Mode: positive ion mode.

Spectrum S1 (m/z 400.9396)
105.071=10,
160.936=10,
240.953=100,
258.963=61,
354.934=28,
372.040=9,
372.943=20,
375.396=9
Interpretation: Reads as inorganic or metal-containing ion. Estimated probability 0.80.

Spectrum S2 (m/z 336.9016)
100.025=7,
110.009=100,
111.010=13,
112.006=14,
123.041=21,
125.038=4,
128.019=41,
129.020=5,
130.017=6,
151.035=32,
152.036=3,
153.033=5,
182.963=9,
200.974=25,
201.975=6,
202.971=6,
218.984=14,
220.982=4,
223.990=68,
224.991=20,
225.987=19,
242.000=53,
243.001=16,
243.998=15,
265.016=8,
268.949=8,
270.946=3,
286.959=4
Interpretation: Reads as inorganic or metal-containing ion. This scan alone may not settle the call. Estimated probability 0.78.

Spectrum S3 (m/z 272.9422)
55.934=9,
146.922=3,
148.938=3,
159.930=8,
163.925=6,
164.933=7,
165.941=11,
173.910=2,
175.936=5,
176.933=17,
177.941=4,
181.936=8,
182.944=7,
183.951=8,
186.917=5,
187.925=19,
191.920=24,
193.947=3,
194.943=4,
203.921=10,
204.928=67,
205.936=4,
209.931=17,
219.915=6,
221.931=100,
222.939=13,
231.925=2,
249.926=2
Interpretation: Reads as inorganic or metal-containing ion. Estimated probability 0.80.

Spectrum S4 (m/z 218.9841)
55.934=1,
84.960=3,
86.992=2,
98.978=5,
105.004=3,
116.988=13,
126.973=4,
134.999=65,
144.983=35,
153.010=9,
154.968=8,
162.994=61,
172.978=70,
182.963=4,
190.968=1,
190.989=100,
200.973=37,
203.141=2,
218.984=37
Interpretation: Best ion formula, uncertain: C7H4N2NaO3S+. The call may need more than this one scan. Estimated probability 0.69.
Fragment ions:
- 134.999 = C4H4N2NaS+ loss of C3O3
- 162.994 = C5H4N2NaOS+ loss of C2O2
- 190.989 = C6H4N2NaO2S+ loss of CO
- 218.984 = C7H4N2NaO3S+ precursor

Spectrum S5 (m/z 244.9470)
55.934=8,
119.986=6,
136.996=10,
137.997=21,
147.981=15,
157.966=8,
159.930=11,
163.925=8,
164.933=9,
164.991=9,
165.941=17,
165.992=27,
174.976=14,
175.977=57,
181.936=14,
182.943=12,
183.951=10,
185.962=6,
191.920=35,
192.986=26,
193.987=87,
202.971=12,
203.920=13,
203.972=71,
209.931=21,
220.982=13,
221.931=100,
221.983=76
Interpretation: Reads as inorganic or metal-containing ion. Estimated probability 0.80.

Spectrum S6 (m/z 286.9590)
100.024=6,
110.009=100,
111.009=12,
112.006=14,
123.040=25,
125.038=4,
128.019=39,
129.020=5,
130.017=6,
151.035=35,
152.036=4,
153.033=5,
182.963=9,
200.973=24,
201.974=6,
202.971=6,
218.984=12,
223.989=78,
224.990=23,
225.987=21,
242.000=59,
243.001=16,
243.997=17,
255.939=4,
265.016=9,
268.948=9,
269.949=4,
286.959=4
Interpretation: Reads as inorganic or metal-containing ion. This scan alone may not settle the call. Estimated probability 0.78.

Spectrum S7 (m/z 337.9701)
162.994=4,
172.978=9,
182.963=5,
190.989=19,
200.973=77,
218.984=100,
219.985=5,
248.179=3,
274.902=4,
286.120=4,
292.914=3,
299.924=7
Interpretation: Reads as inorganic or metal-containing ion. Estimated probability 0.80.

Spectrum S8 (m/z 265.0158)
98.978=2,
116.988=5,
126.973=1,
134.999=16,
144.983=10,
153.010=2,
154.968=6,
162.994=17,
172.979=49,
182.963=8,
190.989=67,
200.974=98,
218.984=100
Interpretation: Reads as metal adduct ion. Estimated probability 0.66.

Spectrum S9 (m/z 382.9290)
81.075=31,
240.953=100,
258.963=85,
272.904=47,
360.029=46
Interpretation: Reads as inorganic or metal-containing ion. Estimated probability 0.80.

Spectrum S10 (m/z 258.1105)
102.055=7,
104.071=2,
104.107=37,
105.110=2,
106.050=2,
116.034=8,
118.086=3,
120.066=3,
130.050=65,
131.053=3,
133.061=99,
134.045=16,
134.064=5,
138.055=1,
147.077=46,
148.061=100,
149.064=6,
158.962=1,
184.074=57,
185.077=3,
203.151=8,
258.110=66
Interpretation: Composition C8H21NO6P+; not identified further. This scan alone may not settle the call.

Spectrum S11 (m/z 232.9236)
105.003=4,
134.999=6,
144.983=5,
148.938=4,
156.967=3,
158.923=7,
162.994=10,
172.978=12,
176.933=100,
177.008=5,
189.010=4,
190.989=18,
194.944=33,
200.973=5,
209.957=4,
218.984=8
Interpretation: Reads as inorganic or metal-containing ion. Estimated probability 0.80.

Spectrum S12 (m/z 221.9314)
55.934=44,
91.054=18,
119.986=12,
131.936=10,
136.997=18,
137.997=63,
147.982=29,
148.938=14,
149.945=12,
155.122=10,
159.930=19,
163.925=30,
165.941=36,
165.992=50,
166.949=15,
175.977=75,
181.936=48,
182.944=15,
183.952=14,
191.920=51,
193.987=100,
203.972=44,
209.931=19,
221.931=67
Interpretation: Reads as inorganic or metal-containing ion. Estimated probability 0.80.

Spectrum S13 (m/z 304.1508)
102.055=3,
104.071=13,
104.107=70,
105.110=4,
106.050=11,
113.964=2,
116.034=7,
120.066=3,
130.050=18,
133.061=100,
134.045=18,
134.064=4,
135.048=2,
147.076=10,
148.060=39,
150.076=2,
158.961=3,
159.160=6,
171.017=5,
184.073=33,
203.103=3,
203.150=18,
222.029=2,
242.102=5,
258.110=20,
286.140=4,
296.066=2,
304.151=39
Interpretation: Ranked ion formulas (unconfirmed): C12H22N3O6+ 0.92. If right, neutral C12H21N3O6, [M+H]+. If C12H22N3O6+: assigned ions: 242.102 C11H16NO5+, 148.060 C5H10NO4+, 147.076 C5H11N2O3+, 134.045 C4H8NO4+, 133.061 C4H9N2O3+, 130.050 C5H8NO3+, 116.034 C4H6NO3+, 106.050 C3H8NO3+, 104.107 C5H14NO+, 104.071 C4H10NO2+.

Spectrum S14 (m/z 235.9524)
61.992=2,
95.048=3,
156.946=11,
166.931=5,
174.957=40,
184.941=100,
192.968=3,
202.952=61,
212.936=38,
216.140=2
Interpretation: Reads as inorganic or metal-containing ion. Estimated probability 0.80.

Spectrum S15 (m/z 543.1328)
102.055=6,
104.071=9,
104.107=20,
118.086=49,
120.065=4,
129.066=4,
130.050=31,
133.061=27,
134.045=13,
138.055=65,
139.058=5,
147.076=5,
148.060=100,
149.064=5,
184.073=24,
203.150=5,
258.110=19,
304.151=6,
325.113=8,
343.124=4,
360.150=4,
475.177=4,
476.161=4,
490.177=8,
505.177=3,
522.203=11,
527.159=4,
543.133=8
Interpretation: Best ion formula, uncertain: C21H28NaO15+. This scan alone may not settle the call. Some main peaks are unassigned, so the spectrum may be mixed.

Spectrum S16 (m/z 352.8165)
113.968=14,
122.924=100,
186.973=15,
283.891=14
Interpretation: Reads as inorganic or metal-containing ion. Estimated probability 0.65.

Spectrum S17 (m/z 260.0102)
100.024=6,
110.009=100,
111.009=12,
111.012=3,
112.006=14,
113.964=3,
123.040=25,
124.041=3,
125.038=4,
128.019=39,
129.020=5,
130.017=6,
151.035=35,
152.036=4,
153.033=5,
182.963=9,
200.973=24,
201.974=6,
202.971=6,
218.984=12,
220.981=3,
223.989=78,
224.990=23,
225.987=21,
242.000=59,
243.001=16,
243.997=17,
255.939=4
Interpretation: Losses from the precursor: H2O to 242.000, 2 H2O to 223.989.

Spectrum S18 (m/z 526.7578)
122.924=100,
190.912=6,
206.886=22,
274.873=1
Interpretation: Reads as inorganic or metal-containing ion. Estimated probability 0.80.

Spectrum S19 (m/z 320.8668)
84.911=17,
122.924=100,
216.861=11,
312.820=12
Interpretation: Reads as inorganic or metal-containing ion. Estimated probability 0.65.
